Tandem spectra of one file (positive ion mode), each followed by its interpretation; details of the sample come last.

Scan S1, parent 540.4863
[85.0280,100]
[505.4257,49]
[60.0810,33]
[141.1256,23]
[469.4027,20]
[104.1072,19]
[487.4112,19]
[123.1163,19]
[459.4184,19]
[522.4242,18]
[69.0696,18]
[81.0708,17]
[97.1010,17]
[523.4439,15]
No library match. No formula scored well. Low-mass fragments fit 123.1163 C9H15+, 104.1072 C5H14NO+, 97.1010 C7H13+, 85.0280 C4H5O2+, 69.0696 C5H9+, 60.0810 C3H10N+. Commonly read as 104.1072 (choline), 85.0280 (the acylcarnitine marker), though other structures fit.

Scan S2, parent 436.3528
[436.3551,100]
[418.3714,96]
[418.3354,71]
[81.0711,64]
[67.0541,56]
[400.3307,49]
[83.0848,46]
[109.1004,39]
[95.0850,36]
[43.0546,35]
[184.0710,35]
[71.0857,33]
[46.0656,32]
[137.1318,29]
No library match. No formula scored well. Low-mass fragments fit 137.1318 C10H17+, 109.1004 C8H13+, 95.0850 C7H11+, 83.0848 C6H11+, 71.0857 C5H11+, 67.0541 C5H7+, 46.0656 C2H8N+, 43.0546 C3H7+.

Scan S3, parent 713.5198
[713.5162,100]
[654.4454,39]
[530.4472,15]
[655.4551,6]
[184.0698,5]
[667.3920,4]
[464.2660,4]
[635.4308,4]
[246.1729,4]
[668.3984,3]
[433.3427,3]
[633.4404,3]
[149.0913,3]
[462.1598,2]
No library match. No formula scored well. Neutral losses: C3H9N to 654.4454. Low-mass fragments fit 149.0913 C5H13N2O3+.

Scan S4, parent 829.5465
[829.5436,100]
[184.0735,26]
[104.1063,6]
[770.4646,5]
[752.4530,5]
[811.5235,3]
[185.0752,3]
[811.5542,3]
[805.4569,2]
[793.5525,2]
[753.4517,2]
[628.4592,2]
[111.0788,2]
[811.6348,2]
[M+NH4]+ of C47H74NO8P; a weak lead is CCCCCCCCCCCCCCCC(=O)OCC(COP(=O)([O-])OCC[N+](C)(C)C)OC(=O)CCCCCCCCc1ccc2cc3ccccc3cc2c1 or something close to it. This scan alone may not settle the call.
Ranked candidates for C47H74NO8P [M+NH4]+: CCCCCCCCCCCCCCCC(=O)OCC(COP(=O)([O-])OCC[N+](C)(C)C)OC(=O)CCCCCCCCc1ccc2cc3ccccc3cc2c1, p=0.66 | other, p=0.34
Peaks: 104.1063: C5H14NO+ | 184.0735: C5H15NO4P+ | 829.5436: C47H78N2O8P+ precursor

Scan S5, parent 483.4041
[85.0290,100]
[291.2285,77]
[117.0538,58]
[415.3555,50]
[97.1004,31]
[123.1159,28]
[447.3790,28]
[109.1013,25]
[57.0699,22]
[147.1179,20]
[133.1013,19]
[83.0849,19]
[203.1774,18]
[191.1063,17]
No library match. No formula scored well. Low-mass fragments fit 133.1013 C10H13+, 123.1159 C9H15+, 117.0538 C5H9O3+, 109.1013 C8H13+, 97.1004 C7H13+, 85.0290 C4H5O2+, 83.0849 C6H11+, 57.0699 C4H9+.

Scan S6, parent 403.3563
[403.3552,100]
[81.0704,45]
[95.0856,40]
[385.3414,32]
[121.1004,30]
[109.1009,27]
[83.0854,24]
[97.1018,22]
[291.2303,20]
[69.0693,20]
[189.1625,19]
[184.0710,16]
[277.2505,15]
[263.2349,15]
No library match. No formula scored well. Low-mass fragments fit 121.1004 C9H13+, 109.1009 C8H13+, 97.1018 C7H13+, 95.0856 C7H11+, 83.0854 C6H11+, 81.0704 C6H9+, 69.0693 C5H9+.

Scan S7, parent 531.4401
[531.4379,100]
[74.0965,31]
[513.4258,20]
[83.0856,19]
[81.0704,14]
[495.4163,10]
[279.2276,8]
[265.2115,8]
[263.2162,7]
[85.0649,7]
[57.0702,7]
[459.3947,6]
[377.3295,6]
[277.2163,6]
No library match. No formula scored well. Low-mass fragments fit 85.0649 C5H9O+, 83.0856 C6H11+, 81.0704 C6H9+, 74.0965 C4H12N+, 57.0702 C4H9+.

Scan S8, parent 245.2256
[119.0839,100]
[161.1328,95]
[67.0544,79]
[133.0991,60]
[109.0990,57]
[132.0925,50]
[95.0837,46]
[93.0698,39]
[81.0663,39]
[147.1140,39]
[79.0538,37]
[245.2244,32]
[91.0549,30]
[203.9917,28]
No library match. No formula scored well. Low-mass fragments fit 161.1328 C12H17+, 93.0698 C7H9+, 91.0549 C7H7+, 79.0538 C6H7+, 67.0544 C5H7+. Commonly read as 91.0549 (benzyl or tropylium), though other structures fit.

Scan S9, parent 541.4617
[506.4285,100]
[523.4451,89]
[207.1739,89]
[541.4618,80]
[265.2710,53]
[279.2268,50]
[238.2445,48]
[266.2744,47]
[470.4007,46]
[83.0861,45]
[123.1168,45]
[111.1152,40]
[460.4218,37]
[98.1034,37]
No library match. No formula scored well. Low-mass fragments fit 123.1168 C9H15+, 83.0861 C6H11+.

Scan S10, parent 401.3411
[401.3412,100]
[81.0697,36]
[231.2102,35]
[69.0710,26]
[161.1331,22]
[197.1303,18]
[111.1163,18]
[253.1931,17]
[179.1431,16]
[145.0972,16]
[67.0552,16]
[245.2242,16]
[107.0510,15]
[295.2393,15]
The ion is C27H45O2+.

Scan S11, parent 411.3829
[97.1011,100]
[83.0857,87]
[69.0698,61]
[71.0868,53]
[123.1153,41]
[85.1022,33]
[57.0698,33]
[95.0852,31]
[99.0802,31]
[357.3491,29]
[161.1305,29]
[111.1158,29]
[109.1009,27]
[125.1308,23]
Ion formula probably C26H51O3+. This scan alone may not settle the call.

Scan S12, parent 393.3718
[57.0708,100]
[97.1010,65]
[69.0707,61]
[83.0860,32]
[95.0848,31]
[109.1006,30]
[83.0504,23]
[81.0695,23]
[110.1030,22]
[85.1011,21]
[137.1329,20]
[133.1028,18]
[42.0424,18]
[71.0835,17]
The ion is C26H49O2+.

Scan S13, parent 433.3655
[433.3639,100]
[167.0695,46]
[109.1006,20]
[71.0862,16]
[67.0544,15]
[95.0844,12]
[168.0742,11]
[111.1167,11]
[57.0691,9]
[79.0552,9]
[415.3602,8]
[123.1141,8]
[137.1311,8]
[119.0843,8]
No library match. Ranked ion formulas (unconfirmed): C28H49O3+ (score 0.61, explains 43%). If right, neutral C28H48O3, [M+H]+. Assuming C28H49O3+: assigned ions: 167.0695 C9H11O3+, 111.1167 C8H15+, 109.1006 C8H13+, 95.0844 C7H11+, 71.0862 C5H11+, 67.0544 C5H7+, 57.0691 C4H9+.

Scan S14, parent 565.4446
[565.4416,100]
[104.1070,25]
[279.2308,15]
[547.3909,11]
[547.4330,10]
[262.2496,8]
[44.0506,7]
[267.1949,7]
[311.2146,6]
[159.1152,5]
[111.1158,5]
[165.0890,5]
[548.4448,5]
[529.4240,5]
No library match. No formula scored well. Neutral losses: H2O to 547.4330, 2 H2O to 529.4240. Low-mass fragments fit 104.1070 C5H14NO+. Commonly read as 104.1070 (choline), though other structures fit.

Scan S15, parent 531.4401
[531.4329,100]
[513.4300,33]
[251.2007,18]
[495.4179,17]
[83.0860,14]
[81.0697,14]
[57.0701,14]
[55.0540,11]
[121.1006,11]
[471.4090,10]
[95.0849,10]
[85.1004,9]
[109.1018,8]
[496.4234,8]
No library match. No formula scored well. Neutral losses: H2O to 513.4300, 2 H2O to 495.4179. Low-mass fragments fit 121.1006 C9H13+, 109.1018 C8H13+, 95.0849 C7H11+, 85.1004 C6H13+, 83.0860 C6H11+, 81.0697 C6H9+, 57.0701 C4H9+, 55.0540 C4H7+.

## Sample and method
Organism or sample type: Homo sapiens
Acquired on: 6545 Q-TOF LC/MS
Project: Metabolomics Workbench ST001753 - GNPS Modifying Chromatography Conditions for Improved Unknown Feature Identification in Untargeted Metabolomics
Keywords: GNPS
